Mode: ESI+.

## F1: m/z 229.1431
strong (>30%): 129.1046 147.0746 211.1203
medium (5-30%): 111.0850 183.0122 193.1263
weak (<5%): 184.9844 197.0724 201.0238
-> Best ion formula, uncertain: C12H21O4+. This scan alone may not settle the call. Much of the strong signal is not assigned to this ion. RT = 1.5 min

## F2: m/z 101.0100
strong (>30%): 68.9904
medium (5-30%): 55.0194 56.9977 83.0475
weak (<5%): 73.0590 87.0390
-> Likely inorganic or metal-containing ion. This scan alone may not settle the call. (p = 0.78). RT = 1.5 min

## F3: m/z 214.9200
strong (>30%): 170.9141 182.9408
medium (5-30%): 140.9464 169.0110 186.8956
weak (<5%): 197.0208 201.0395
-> Likely inorganic or metal-containing ion. This scan alone may not settle the call. (p = 0.78). RT = 1.6 min

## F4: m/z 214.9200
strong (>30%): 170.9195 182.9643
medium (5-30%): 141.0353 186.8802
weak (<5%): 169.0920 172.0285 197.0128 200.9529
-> Likely inorganic or metal-containing ion. (p = 0.80). RT = 1.6 min

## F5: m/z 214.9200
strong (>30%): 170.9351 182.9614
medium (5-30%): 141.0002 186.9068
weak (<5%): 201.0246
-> Likely inorganic or metal-containing ion. This scan alone may not settle the call. (p = 0.78). RT = 1.6 min

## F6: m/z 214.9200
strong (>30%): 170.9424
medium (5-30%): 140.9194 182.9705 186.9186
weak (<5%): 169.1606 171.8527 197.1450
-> Likely inorganic or metal-containing ion. This scan alone may not settle the call. (p = 0.78). RT = 1.7 min

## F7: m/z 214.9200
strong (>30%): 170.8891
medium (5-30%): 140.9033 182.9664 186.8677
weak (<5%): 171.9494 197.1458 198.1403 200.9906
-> Likely inorganic or metal-containing ion. This scan alone may not settle the call. (p = 0.78). RT = 1.7 min

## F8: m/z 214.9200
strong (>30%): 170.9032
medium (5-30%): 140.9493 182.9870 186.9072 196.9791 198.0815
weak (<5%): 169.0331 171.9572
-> Likely inorganic or metal-containing ion. (p = 0.80). RT = 1.7 min

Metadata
Species: Homo sapiens
Mass spectrometer: LTQ Orbitrap Velos (Thermo Scientific)
Sample metadata: material: maternal plasma
Study: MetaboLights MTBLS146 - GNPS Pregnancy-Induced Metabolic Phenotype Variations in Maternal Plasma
